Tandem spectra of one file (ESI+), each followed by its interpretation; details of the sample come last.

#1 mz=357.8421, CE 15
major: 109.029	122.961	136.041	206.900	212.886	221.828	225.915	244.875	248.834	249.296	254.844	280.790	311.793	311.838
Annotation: Losses from the precursor: CH2O2 to 311.838. Fragments with one fitting formula: 109.029 C6H5O2+. The spectrum may be mixed. RT = 18.2 min

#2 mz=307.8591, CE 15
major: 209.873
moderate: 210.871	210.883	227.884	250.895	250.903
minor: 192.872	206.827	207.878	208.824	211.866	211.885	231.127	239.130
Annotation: Reads as inorganic or metal-containing ion. The spectrum may be mixed. RT = 18.9 min

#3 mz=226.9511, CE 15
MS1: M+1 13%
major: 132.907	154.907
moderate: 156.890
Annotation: Reads as inorganic or metal-containing ion. A better scan would help confirm this. RT = 19.4 min

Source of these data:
MS platform: Waters SYNAPT G2-S
